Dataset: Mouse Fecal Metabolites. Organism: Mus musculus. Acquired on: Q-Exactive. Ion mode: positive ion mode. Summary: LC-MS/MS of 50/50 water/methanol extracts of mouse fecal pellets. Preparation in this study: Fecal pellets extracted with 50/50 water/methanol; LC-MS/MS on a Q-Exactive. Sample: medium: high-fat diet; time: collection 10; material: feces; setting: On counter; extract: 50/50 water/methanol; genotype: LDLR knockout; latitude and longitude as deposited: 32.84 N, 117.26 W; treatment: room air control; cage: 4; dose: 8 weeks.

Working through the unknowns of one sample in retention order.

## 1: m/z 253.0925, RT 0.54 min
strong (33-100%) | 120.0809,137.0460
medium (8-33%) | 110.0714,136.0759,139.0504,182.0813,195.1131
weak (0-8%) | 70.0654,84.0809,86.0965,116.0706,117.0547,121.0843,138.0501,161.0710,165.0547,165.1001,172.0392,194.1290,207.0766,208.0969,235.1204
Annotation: Tentatively Deoxyinosine, O=c1[nH]cnc2c1ncn2C1CC(O)C(CO)O1 or a related isomer (C10H12N4O4, [M+H]+). This scan alone may not settle the call. (p = 0.64).
Candidates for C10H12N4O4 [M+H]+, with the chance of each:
Deoxyinosine, O=c1[nH]cnc2c1ncn2C1CC(O)C(CO)O1: 31%
something else: 69%
Annotated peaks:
m/z 70.0654 C4H8N+ (C6H5N3O4 lost)
m/z 84.0809 C5H10N+ (C5H3N3O4 lost)
m/z 110.0714 C5H8N3+ (C5H5NO4 lost)
m/z 120.0809 C8H10N+ (C2H3N3O4 lost)
m/z 136.0759 C8H10NO+ (C2H3N3O3 lost)
m/z 137.0460 C5H5N4O+ (C5H8O3 lost)
m/z 182.0813 C9H12NO3+ (CHN3O lost)

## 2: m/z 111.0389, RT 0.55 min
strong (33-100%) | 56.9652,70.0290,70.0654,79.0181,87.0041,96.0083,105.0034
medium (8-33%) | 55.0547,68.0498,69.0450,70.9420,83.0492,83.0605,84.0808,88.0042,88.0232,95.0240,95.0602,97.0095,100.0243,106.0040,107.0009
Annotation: No annotation.

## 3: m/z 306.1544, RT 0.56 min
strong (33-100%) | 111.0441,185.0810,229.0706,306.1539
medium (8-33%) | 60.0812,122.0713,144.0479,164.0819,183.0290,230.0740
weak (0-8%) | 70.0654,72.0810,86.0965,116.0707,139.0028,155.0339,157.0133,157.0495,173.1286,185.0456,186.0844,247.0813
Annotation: Ion formula probably C13H24NO7+. This scan alone may not settle the call. (p = 0.79).
Annotated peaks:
m/z 60.0812 C3H10N+
m/z 70.0654 C4H8N+
m/z 72.0810 C4H10N+
m/z 86.0965 C5H12N+
m/z 111.0441 C6H7O2+ (C7H17NO5 lost)
m/z 116.0707 C5H10NO2+ (C8H14O5 lost)
m/z 155.0339 C7H7O4+ (C6H17NO3 lost)
m/z 157.0133 C6H5O5+ (C7H19NO2 lost)
m/z 157.0495 C7H9O4+ (C6H15NO3 lost)
m/z 185.0810 C9H13O4+ (C4H11NO3 lost)
m/z 229.0706 C10H13O6+ (C3H11NO lost)
m/z 247.0813 C10H15O7+ (C3H9N lost)
m/z 306.1539 C13H24NO7+ (precursor)
